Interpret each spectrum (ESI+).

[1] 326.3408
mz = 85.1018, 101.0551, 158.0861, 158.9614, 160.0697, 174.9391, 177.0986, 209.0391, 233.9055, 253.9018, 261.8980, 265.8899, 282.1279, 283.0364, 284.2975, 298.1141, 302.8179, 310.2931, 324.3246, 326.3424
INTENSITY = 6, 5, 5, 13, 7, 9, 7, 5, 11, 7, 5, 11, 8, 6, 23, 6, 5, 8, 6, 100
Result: Ion formula probably C21H44NO+. This scan alone may not settle the call. RT 8.3 min.

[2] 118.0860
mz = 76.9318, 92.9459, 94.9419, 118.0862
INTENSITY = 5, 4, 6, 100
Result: Ion formula probably C5H12NO2+. RT 8.5 min.

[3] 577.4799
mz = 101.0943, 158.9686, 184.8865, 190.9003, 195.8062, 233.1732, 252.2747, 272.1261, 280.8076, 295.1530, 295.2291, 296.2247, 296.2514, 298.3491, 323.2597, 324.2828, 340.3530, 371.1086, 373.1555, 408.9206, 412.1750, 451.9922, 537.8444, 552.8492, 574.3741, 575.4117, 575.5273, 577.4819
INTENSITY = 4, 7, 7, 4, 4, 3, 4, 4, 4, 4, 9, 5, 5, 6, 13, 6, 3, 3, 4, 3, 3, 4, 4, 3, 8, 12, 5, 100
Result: Ion formula probably C34H66NaO5+. This scan alone may not settle the call. RT 8.9 min.

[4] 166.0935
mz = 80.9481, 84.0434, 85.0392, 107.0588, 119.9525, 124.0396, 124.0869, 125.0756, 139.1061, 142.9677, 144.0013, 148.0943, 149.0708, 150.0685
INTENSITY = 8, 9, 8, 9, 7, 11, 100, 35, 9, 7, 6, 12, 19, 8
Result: Fragments with one fitting formula: 85.0392 C3H5N2O+. RT 8.5 min.

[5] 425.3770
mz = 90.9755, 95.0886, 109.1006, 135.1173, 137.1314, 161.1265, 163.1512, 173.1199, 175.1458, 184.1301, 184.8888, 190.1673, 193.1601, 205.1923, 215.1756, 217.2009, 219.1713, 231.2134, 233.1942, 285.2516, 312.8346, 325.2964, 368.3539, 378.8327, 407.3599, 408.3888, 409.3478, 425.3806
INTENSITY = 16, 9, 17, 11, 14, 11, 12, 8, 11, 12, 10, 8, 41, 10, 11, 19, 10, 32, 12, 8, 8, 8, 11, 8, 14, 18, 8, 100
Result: Fragments with one fitting formula: 135.1173 C10H15+, 109.1006 C8H13+. RT 8.7 min.

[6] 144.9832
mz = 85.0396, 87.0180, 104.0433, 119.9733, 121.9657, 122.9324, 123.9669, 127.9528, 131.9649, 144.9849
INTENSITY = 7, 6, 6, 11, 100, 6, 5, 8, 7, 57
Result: Likely inorganic or metal-containing ion. RT 8.4 min.

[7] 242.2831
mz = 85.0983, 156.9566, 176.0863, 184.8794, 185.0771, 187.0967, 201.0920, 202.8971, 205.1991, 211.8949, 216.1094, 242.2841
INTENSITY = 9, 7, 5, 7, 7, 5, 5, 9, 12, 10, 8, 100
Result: Ion formula probably C16H36N+. This scan alone may not settle the call. RT 8.4 min.

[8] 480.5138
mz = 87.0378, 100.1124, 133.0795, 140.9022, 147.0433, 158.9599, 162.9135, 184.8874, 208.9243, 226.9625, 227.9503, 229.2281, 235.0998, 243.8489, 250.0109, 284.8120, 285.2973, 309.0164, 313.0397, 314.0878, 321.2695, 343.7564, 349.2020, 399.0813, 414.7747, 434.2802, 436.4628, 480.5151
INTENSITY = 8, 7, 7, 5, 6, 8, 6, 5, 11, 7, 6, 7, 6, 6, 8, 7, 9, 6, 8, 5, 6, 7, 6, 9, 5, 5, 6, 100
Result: Ion formula probably C32H66NO+. This scan alone may not settle the call. RT 8.9 min.

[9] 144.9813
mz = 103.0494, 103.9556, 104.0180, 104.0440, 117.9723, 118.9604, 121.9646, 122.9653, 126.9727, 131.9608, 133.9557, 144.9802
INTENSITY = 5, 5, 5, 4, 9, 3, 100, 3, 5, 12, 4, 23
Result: Likely inorganic or metal-containing ion. RT 8.4 min.

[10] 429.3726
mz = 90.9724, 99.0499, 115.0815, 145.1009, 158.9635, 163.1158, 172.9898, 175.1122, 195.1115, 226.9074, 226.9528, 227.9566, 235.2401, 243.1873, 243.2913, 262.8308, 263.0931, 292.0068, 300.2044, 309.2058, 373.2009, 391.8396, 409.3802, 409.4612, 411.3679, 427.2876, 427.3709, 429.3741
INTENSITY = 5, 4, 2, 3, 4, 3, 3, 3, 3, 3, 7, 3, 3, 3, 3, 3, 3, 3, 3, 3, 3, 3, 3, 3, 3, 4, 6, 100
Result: Ion formula C29H49O2+; adduct and structure open. This scan alone may not settle the call. RT 8.4 min.

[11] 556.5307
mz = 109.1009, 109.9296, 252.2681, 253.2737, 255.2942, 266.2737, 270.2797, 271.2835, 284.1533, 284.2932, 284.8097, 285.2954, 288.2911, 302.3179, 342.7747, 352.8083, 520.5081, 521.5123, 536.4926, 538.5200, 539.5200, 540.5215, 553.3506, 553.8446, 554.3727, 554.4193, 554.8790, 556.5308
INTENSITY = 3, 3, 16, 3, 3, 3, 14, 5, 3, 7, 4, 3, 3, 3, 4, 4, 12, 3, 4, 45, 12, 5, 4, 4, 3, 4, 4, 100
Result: Likely formula C34H69NO4 ([M+H]+, ion C34H70NO4+). RT 9.2 min.
Peak formulas, by exact mass: 109.1009 C8H13+; 252.2681 C17H34N+; 270.2797 C17H36NO+; 288.2911 C17H38NO2+; 520.5081 C34H66NO2+; 538.5200 C34H68NO3+; 556.5308 C34H70NO4+ (precursor)

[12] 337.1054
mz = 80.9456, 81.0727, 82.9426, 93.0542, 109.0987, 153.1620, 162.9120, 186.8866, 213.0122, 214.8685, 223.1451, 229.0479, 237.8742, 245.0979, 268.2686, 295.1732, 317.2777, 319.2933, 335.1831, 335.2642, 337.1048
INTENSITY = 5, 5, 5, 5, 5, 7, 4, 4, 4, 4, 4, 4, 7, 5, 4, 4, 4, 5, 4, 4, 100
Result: Ion formula probably C18H18NaO5+. This scan alone may not settle the call. RT 8.5 min.

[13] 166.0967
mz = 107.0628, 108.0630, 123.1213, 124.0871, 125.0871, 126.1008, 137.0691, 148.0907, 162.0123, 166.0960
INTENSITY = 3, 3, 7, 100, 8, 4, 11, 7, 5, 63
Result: Neutral losses: C2H2O to 124.0871. Fragments with one fitting formula: 124.0871 C6H10N3+. RT 8.9 min.

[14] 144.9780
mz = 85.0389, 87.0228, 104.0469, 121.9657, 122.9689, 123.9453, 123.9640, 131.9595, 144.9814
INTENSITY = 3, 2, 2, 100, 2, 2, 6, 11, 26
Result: Likely inorganic or metal-containing ion. RT 9.1 min.

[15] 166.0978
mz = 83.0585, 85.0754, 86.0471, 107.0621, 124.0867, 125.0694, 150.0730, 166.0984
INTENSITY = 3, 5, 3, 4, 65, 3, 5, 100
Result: Likely formula C8H11N3O ([M+H]+, ion C8H12N3O+). RT 8.5 min.
Peak formulas, by exact mass: 85.0754 C4H9N2+; 124.0867 C6H10N3+; 166.0984 C8H12N3O+ (precursor)

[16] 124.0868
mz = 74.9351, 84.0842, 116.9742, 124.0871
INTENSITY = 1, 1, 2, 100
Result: Ion formula probably C6H10N3+. RT 8.3 min.

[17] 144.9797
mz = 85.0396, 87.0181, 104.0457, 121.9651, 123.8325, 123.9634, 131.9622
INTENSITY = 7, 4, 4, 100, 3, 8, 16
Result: Likely inorganic or metal-containing ion. RT 8.4 min.

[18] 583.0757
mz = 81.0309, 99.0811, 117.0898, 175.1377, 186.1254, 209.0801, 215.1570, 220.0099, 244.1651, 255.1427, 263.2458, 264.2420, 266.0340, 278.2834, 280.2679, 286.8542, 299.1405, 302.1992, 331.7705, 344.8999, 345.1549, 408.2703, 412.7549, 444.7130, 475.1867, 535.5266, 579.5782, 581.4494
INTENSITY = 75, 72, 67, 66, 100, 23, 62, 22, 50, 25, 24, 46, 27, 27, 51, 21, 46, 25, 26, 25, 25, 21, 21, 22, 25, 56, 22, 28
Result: Likely inorganic or metal-containing ion. This scan alone may not settle the call. RT 8.8 min.

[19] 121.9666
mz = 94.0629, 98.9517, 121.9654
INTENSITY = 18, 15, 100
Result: Likely inorganic or metal-containing ion. This scan alone may not settle the call. RT 9.0 min.

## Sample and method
Source: Homo sapiens
MS platform: impact
Method: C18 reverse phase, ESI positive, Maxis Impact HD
Extract: ethanol-water (9:1)
Time: day 18
Clinical group: healthy
Material: feces
Dataset: Malawi Legume Study
